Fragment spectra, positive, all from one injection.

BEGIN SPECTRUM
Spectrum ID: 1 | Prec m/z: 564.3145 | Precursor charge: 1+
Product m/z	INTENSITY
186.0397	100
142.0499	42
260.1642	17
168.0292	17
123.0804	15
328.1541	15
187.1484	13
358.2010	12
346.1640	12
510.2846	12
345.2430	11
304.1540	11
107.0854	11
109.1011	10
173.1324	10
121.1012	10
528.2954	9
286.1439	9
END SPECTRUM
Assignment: C30H46NO9+; most likely C30H45NO9 as [M+H]+. No structure assigned. Retention time: 7.5 min.
Peak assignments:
- 107.0854 = C8H11+
- 109.1011 = C8H13+
- 121.1012 = C9H13+
- 123.0804 = C8H11O+
- 142.0499 = C6H8NO3+
- 168.0292 = C7H6NO4+
- 173.1324 = C13H17+
- 186.0397 = C7H8NO5+
- 187.1484 = C14H19+
- 260.1642 = C16H22NO2+
- 286.1439 = C17H20NO3+
- 304.1540 = C17H22NO4+
- 328.1541 = C19H22NO4+
- 345.2430 = C22H33O3+
- 346.1640 = C19H24NO5+
- 358.2010 = C21H28NO4+
- 510.2846 = C30H40NO6+ (loss of 3 H2O)
- 528.2954 = C30H42NO7+ (loss of 2 H2O)

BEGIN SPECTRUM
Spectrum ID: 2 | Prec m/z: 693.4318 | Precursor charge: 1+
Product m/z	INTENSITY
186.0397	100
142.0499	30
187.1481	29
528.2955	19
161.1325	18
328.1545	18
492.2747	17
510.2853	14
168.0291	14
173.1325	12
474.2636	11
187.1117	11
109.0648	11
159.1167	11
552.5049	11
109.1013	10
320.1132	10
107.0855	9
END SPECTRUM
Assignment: Tentative composition C37H61N2O10+. Retention time: 7.5 min.
Peak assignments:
- 107.0855 = C8H11+
- 109.0648 = C7H9O+
- 109.1013 = C8H13+
- 142.0499 = C6H8NO3+
- 159.1167 = C12H15+
- 161.1325 = C12H17+
- 168.0291 = C7H6NO4+
- 173.1325 = C13H17+
- 186.0397 = C7H8NO5+
- 187.1117 = C13H15O+
- 187.1481 = C14H19+
- 320.1132 = C16H18NO6+
- 328.1545 = C19H22NO4+
- 474.2636 = C27H38O7+•
- 528.2955 = C27H44O10+•

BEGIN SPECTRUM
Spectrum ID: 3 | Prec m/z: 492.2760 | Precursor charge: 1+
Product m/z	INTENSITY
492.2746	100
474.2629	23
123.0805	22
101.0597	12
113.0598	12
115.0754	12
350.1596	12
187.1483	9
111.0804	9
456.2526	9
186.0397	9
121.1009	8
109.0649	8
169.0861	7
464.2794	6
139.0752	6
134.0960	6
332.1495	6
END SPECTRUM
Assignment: Tentative composition C30H38NO5+. Another ion of the same compound would help confirm this. Retention time: 7.6 min.
Peak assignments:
- 101.0597 = C5H9O2+
- 109.0649 = C7H9O+
- 111.0804 = C7H11O+
- 113.0598 = C6H9O2+
- 115.0754 = C6H11O2+
- 121.1009 = C9H13+
- 123.0805 = C8H11O+
- 134.0960 = C9H12N+
- 139.0752 = C8H11O2+
- 169.0861 = C9H13O3+
- 186.0397 = C7H8NO5+
- 187.1483 = C14H19+
- 332.1495 = C18H22NO5+ (loss of C12H16)
- 456.2526 = C30H34NO3+ (loss of 2 H2O)
- 464.2794 = C29H38NO4+ (loss of CO)
- 474.2629 = C30H36NO4+ (loss of H2O)
- 492.2746 = C30H38NO5+ precursor

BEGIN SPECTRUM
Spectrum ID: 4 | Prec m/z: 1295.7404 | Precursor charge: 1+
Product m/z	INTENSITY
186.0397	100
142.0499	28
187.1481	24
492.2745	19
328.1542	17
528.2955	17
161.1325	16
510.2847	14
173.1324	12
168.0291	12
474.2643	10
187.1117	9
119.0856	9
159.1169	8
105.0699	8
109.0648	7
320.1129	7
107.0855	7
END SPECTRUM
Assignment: Low-mass fragments fit 173.1324 C13H17+, 161.1325 C12H17+, 159.1169 C12H15+, 142.0499 C6H8NO3+, 119.0856 C9H11+, 109.0648 C7H9O+, 107.0855 C8H11+, 105.0699 C8H9+. Formula: undetermined. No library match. Retention time: 7.6 min.

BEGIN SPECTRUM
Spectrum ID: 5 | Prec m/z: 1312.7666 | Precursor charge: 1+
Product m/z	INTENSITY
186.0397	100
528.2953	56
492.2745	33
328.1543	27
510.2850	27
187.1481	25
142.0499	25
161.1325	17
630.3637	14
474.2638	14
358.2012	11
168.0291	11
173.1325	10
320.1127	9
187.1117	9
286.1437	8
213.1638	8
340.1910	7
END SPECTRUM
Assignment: Low-mass fragments fit 173.1325 C13H17+, 161.1325 C12H17+, 142.0499 C6H8NO3+. Formula: undetermined. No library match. Retention time: 7.6 min.

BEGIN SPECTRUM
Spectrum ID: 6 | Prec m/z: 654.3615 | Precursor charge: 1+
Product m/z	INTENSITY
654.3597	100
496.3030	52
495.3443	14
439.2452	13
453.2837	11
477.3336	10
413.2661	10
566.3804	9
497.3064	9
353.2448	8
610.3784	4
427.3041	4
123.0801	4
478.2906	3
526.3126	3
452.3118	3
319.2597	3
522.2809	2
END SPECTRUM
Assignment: Tentative composition C35H53NNaO9+. Another ion of the same compound would help confirm this. Retention time: 7.6 min.
Peak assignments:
- 123.0801 = C8H11O+
- 319.2597 = C19H36NaO2+
- 353.2448 = C22H34NaO2+
- 413.2661 = C24H38NaO4+
- 439.2452 = C25H36NaO5+
- 452.3118 = C27H43NNaO3+
- 522.2809 = C29H41NNaO6+ (loss of C6H12O3)
- 526.3126 = C29H45NNaO6+ (loss of C6H8O3)
- 566.3804 = C33H53NNaO5+ (loss of C2O4)
- 654.3597 = C35H53NNaO9+ precursor

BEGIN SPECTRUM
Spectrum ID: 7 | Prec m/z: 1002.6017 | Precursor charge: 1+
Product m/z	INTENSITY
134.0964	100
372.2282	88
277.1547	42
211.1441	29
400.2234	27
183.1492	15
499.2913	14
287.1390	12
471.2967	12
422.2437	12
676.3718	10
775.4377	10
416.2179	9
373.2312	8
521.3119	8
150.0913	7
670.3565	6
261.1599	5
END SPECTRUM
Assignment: Tentatively CCC(=O)NC1C(=O)NC(Cc2ccccc2)C(=O)NC(CC(C)C)C(=O)NC(C(C)C)C(=O)N2CCCC2C(=O)NC(CC(C)C)C(=O)N(C)C(Cc2ccccc2)C(=O)N2CCCC2C(=O)OC1C or a related isomer (C53H76N8O10, [M+NH4]+). Retention time: 7.6 min.
Peak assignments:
- 134.0964 = C9H12N+
- 150.0913 = C9H12NO+
- 183.1492 = C10H19N2O+
- 211.1441 = C11H19N2O2+
- 261.1599 = C15H21N2O2+
- 277.1547 = C15H21N2O3+
- 287.1390 = C16H19N2O3+
- 372.2282 = C21H30N3O3+
- 422.2437 = C25H32N3O3+

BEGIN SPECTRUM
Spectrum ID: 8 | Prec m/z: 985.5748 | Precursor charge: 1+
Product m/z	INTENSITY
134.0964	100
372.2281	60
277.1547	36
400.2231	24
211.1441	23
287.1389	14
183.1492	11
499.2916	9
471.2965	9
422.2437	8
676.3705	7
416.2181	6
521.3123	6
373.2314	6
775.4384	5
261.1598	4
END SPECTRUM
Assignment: Tentative composition C53H77N8O10+. Another ion of the same compound would help confirm this. Retention time: 7.6 min.
Peak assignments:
- 134.0964 = C9H12N+
- 183.1492 = C10H19N2O+
- 211.1441 = C11H19N2O2+
- 261.1598 = C15H21N2O2+
- 277.1547 = C15H21N2O3+
- 287.1389 = C16H19N2O3+
- 372.2281 = C21H30N3O3+
- 422.2437 = C25H32N3O3+
- 676.3705 = C37H50N5O7+

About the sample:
Sample origin: Streptomyces sp.
Mass spectrometer: Q Exactive
Medium: ISP-2 agar
Method: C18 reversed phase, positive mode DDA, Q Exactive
Material: culture extract
Time: 14 days
Extract: methanol
Data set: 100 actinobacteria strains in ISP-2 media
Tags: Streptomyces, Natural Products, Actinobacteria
